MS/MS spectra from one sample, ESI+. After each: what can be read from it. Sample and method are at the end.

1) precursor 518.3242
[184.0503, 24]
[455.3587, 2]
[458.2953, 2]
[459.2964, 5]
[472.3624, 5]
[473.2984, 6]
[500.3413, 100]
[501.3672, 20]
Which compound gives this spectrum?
Composition C26H49NO7P+; not identified further. A better scan would help confirm this. Some main peaks are unassigned, so the spectrum may be mixed. RT 13.1 min.

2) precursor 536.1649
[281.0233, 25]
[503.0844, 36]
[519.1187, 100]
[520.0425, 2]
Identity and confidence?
Reads as siloxane background ion. A better scan would help confirm this. RT 13.2 min.

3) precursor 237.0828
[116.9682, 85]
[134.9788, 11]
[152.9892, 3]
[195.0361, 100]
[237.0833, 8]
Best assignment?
Probably not a sample metabolite as such: calcium adduct ion, CaC8H21O3S+. RT 13.2 min.

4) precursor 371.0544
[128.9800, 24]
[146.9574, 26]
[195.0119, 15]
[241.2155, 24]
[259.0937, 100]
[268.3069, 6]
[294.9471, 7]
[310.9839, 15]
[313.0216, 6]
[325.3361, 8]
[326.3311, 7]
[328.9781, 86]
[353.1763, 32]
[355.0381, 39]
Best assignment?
Reads as metal adduct ion. A better scan would help confirm this. RT 13.5 min.

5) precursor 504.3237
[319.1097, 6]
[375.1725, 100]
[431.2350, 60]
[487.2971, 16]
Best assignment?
Best ion formula, uncertain: C29H47NO4P+. RT 13.7 min.
Possible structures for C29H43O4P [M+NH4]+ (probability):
CC(C)(C)c1cc2c(c(C(C)(C)C)c1)OP(=O)(O)Oc1c(cc(C(C)(C)C)cc1C(C)(C)C)C2: 0.46
something else: 0.54
Peak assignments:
m/z 319.1097 C17H20O4P+
m/z 375.1725 C21H28O4P+
m/z 431.2350 C25H36O4P+ loss of C4H11N
m/z 487.2971 C29H44O4P+ loss of NH3

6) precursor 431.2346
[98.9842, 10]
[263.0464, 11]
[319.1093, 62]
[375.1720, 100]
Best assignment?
Mass differences fit C4H8 to 375.1720. Formula candidates: C25H36O4P+ 0.16. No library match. RT 13.7 min.

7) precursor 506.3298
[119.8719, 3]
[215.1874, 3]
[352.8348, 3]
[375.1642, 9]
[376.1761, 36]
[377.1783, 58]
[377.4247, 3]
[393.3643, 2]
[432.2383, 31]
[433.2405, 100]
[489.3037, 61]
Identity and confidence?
Mass differences fit NH3 to 489.3037. Formula candidates: C29H48NO4S+ 0.32. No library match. RT 13.8 min.

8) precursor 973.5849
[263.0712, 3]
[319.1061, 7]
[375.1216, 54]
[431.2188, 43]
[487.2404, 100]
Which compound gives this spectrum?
Best ion formula, uncertain: C58H87O8P2+. Another ion of the same compound would help confirm this. RT 13.8 min.
Peak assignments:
m/z 319.1061 C10H25O7P2+

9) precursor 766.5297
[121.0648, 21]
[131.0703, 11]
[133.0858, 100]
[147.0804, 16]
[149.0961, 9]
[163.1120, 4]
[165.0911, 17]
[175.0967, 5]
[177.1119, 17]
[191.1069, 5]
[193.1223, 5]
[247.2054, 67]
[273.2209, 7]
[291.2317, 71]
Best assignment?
Tentatively CCCCCCCCCc1ccc(OCCOCCOCCOCCOCCOCCOCCOCCOCCOCCOCCOCCO)cc1 or a related isomer (C39H72O13, [M+NH4]+). Likely class: Phenol ethers. RT 14.2 min.
Possible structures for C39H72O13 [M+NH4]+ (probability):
CCCCCCCCCc1ccc(OCCOCCOCCOCCOCCOCCOCCOCCOCCOCCOCCOCCO)cc1: 0.20
CCC(C)CCC(CC)c1ccc(OCCOCCOCCOCCOCCOCCOCCOCCOCCOCCOCCOCCO)cc1: 0.04
CCCCCCC(C)(C)c1ccc(OCCOCCOCCOCCOCCOCCOCCOCCOCCOCCOCCOCCO)cc1: 0.03
something else: 0.73
Peak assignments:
m/z 121.0648 C8H9O+
m/z 131.0703 C6H11O3+
m/z 133.0858 C6H13O3+
m/z 147.0804 C10H11O+
m/z 149.0961 C10H13O+
m/z 163.1120 C11H15O+
m/z 165.0911 C10H13O2+
m/z 175.0967 C8H15O4+
m/z 177.1119 C8H17O4+
m/z 191.1069 C12H15O2+
m/z 193.1223 C12H17O2+
m/z 247.2054 C17H27O+
m/z 273.2209 C19H29O+
m/z 291.2317 C19H31O2+

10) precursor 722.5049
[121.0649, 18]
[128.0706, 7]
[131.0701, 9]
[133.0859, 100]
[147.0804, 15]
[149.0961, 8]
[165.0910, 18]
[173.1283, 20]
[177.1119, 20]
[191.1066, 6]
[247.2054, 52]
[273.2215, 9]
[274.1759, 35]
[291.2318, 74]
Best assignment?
Tentatively CCCCCCCCCc1ccc(OCCOCCOCCOCCOCCOCCOCCOCCOCCOCCOCCO)cc1 or a related isomer (C37H68O12, [M+NH4]+). Likely class: Phenol ethers. RT 14.3 min.
Possible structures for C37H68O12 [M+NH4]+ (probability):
CCCCCCCCCc1ccc(OCCOCCOCCOCCOCCOCCOCCOCCOCCOCCOCCO)cc1: 0.22
CCCCCCC(C)(C)c1ccc(OCCOCCOCCOCCOCCOCCOCCOCCOCCOCCOCCO)cc1: 0.05
CCC(C)CCC(CC)c1ccc(OCCOCCOCCOCCOCCOCCOCCOCCOCCOCCOCCO)cc1: 0.05
CCCCCC(C)(CC)c1ccc(OCCOCCOCCOCCOCCOCCOCCOCCOCCOCCOCCO)cc1: 0.04
something else: 0.64
Peak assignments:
m/z 121.0649 C8H9O+
m/z 131.0701 C6H11O3+
m/z 133.0859 C6H13O3+
m/z 147.0804 C10H11O+
m/z 149.0961 C10H13O+
m/z 165.0910 C10H13O2+
m/z 177.1119 C8H17O4+
m/z 191.1066 C12H15O2+
m/z 247.2054 C17H27O+
m/z 273.2215 C19H29O+
m/z 291.2318 C19H31O2+

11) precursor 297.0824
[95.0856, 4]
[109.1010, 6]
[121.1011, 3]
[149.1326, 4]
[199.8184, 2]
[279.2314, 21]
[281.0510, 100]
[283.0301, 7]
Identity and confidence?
Reads as siloxane background ion. RT 14.5 min.

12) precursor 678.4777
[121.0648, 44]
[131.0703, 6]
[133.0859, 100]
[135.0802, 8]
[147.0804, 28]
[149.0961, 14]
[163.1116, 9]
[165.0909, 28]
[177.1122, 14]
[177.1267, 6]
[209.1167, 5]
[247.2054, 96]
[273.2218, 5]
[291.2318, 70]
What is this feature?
Tentatively CCCCCCCCCc1ccc(OCCOCCOCCOCCOCCOCCOCCOCCOCCOCCO)cc1 or a related isomer (C35H64O11, [M+NH4]+). Likely class: Phenol ethers. RT 14.5 min.
Possible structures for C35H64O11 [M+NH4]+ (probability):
CCCCCCCCCc1ccc(OCCOCCOCCOCCOCCOCCOCCOCCOCCOCCO)cc1: 0.18
CC(C)CC(C)CC(C)c1ccc(OCCOCCOCCOCCOCCOCCOCCOCCOCCOCCO)cc1: 0.06
CCC(C)CCC(CC)c1ccc(OCCOCCOCCOCCOCCOCCOCCOCCOCCOCCO)cc1: 0.06
CCCCCCC(C)(C)c1ccc(OCCOCCOCCOCCOCCOCCOCCOCCOCCOCCO)cc1: 0.04
CC(C)CCCCCCc1ccc(OCCOCCOCCOCCOCCOCCOCCOCCOCCOCCO)cc1: 0.03
something else: 0.63
Peak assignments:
m/z 121.0648 C8H9O+
m/z 131.0703 C6H11O3+
m/z 133.0859 C6H13O3+
m/z 135.0802 C9H11O+
m/z 147.0804 C10H11O+
m/z 149.0961 C10H13O+
m/z 163.1116 C11H15O+
m/z 165.0909 C10H13O2+
m/z 177.1122 C8H17O4+
m/z 177.1267 C12H17O+
m/z 209.1167 C12H17O3+
m/z 247.2054 C17H27O+
m/z 273.2218 C19H29O+
m/z 291.2318 C19H31O2+

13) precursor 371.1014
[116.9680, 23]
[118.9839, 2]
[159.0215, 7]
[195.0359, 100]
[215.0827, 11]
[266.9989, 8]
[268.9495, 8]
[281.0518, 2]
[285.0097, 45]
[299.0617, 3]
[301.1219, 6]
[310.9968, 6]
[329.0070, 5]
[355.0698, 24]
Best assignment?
Reads as siloxane background ion. RT 14.5 min.

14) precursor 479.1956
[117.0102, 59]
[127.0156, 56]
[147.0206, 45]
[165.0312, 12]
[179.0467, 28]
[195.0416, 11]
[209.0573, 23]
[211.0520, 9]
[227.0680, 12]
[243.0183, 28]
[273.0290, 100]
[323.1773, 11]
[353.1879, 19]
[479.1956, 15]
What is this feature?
C21H37O8P2+; most likely C21H36O8P2 as [M+H]+. No structure assigned. RT 14.5 min.
Possible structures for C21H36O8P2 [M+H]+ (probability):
COP(=O)(OC)OCC1(CO)COP(Oc2ccc(C(C)(C)C)cc2C(C)(C)C)OC1 (in silico): 0.13
something else: 0.87
Peak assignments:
m/z 127.0156 C2H8O4P+
m/z 147.0206 C5H8O3P+
m/z 165.0312 C5H10O4P+
m/z 179.0467 C6H12O4P+
m/z 195.0416 C6H12O5P+
m/z 209.0573 C7H14O5P+
m/z 211.0520 C10H12O3P+
m/z 243.0183 C6H13O6P2+
m/z 273.0290 C7H15O7P2+
m/z 323.1773 C18H28O3P+
m/z 353.1879 C19H30O4P+
m/z 479.1956 precursor

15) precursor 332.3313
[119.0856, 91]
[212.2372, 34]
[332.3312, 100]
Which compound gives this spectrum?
Tentatively dodecyl-[(4-ethylphenyl)methyl]-dimethylazanium, CCCCCCCCCCCC[N+](C)(C)Cc1ccc(CC)cc1 or a related isomer (C23H42N, [M]+). Likely class: Benzene and substituted derivatives. RT 14.6 min.
Possible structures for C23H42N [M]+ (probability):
dodecyl-[(4-ethylphenyl)methyl]-dimethylazanium, CCCCCCCCCCCC[N+](C)(C)Cc1ccc(CC)cc1: 0.42
something else: 0.58
Peak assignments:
m/z 119.0856 C9H11+
m/z 212.2372 C14H30N+
m/z 332.3312 precursor

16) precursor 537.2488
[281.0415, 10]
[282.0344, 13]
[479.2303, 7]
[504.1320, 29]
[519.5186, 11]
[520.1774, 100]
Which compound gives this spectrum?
Reads as siloxane background ion. A better scan would help confirm this. RT 14.6 min.

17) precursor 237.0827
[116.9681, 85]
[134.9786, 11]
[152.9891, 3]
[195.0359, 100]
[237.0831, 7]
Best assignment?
Probably not a sample metabolite as such: calcium adduct ion, CaC8H21O3S+. RT 14.7 min.

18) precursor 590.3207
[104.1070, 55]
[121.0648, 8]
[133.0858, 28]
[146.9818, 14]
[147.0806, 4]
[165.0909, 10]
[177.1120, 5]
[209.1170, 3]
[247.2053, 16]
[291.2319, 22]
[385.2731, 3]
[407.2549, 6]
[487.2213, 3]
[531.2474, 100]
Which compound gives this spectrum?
Likely the lipid LPC 22:6 (C30H50NO7P, [M+Na]+). RT 14.7 min.
Peak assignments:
m/z 104.1070 C5H14NO+
m/z 121.0648 C8H9O+
m/z 146.9818 C2H5NaO4P+
m/z 165.0909 C10H13O2+
m/z 247.2053 C17H27O+
m/z 291.2319 C19H31O2+
m/z 531.2474 C27H41NaO7P+ loss of C3H9N

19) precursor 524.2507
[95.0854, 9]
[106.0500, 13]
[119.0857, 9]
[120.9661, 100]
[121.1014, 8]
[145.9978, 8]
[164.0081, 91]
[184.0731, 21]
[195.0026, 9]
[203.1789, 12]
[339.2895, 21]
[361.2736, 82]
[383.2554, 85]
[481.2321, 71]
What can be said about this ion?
Best ion formula, uncertain: C26H38NO10+. This spectrum alone may not be enough to confirm it. RT 14.7 min.

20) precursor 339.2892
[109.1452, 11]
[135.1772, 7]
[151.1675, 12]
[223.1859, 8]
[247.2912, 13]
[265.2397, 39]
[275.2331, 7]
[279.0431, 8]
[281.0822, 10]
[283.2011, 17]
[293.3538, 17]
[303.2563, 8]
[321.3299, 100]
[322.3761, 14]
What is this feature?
Composition C21H39O3+; not identified further. A better scan would help confirm this. Some main peaks are unassigned, so the spectrum may be mixed. RT 14.8 min.

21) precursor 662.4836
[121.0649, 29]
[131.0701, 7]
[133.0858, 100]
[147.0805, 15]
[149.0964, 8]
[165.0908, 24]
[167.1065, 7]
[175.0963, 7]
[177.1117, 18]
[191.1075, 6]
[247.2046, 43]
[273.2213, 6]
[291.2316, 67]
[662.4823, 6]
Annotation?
C35H68NO10+; most likely C35H64O10 as [M+NH4]+. No structure assigned. RT 14.9 min.
Possible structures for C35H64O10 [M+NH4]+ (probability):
CCCCCCCCCc1ccc(OCCOCCOCCOCCOCCOCCOCCOCCOCCOCC)cc1: 0.18
CCCCCCCCCCCc1ccc(OCCOCCOCCOCCOCCOCCOCCOCCOCCO)cc1 (in silico): 0.04
something else: 0.78
Peak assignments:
m/z 121.0649 C8H9O+
m/z 131.0701 C6H11O3+
m/z 147.0805 C10H11O+
m/z 149.0964 C10H13O+
m/z 165.0908 C10H13O2+
m/z 167.1065 C10H15O2+
m/z 175.0963 C8H15O4+
m/z 191.1075 C12H15O2+
m/z 247.2046 C17H27O+
m/z 273.2213 C19H29O+
m/z 291.2316 C19H31O2+
m/z 662.4823 precursor

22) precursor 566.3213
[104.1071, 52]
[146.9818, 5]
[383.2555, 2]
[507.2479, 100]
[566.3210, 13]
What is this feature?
Likely the lipid LPC 20:4 (C28H50NO7P, [M+Na]+). RT 14.9 min.
Peak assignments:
m/z 104.1071 C5H14NO+
m/z 146.9818 C2H5NaO4P+
m/z 507.2479 C25H41NaO7P+ loss of C3H9N
m/z 566.3210 precursor

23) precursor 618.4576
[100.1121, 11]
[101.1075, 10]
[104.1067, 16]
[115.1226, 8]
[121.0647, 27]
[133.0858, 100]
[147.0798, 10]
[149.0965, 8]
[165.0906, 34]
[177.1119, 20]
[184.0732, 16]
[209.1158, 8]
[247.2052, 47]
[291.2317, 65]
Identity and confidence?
By mass alone: 149.0965 C10H13O+, 133.0858 C6H13O3+, 121.0647 C8H9O+, 115.1226 C6H15N2+, 104.1067 C5H14NO+, 101.1075 C5H13N2+, 100.1121 C6H14N+. Formula candidates: C34H60N5O5+ 0.08. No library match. RT 15.0 min.

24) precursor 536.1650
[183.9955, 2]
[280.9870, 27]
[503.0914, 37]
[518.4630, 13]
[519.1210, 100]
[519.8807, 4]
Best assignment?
Reads as siloxane background ion. A better scan would help confirm this. RT 15.0 min.

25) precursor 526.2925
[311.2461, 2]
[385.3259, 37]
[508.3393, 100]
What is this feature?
Composition C27H45NO7P+; not identified further. A better scan would help confirm this. Some main peaks are unassigned, so the spectrum may be mixed. RT 15.1 min.

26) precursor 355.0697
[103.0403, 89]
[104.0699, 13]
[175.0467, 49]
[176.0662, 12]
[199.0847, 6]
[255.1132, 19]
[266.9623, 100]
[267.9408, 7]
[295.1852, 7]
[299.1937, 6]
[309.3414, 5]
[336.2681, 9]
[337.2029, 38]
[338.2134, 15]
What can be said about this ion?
Reads as siloxane background ion. A better scan would help confirm this. RT 15.2 min.

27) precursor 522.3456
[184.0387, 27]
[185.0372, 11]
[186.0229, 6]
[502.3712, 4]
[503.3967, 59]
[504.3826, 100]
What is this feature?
Best ion formula, uncertain: C26H51NO7P+. The selected precursor is its M+2 isotope peak. RT 15.3 min.

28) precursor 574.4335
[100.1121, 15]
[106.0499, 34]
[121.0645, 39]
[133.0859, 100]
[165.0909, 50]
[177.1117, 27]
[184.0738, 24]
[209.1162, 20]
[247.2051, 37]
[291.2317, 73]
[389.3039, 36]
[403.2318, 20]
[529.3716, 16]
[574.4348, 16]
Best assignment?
Best ion formula, uncertain: C31H60NO8+. RT 15.5 min.
Peak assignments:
m/z 121.0645 C8H9O+
m/z 165.0909 C10H13O2+
m/z 184.0738 C9H12O4+•
m/z 247.2051 C17H27O+
m/z 291.2317 C19H31O2+
m/z 403.2318 C20H35O8+
m/z 529.3716 C29H53O8+ loss of C2H7N
m/z 574.4348 precursor

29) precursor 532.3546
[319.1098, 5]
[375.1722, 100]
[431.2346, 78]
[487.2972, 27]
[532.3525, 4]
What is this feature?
Mass differences fit C2H7N to 487.2972. Formula candidates: C31H51NO4P+ 0.40. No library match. RT 15.6 min.

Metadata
Organism or sample type: Mus musculus
Acquired on: LTQ Orbitrap Velos Pro
Preparation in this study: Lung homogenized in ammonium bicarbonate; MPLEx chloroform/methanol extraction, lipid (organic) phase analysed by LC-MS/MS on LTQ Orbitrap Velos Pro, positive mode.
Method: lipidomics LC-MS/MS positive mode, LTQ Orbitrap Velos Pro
Material: lung
Time: 2 days
Dataset: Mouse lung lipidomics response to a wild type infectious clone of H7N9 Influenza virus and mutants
Tags: omics, lipidomics, H7N9
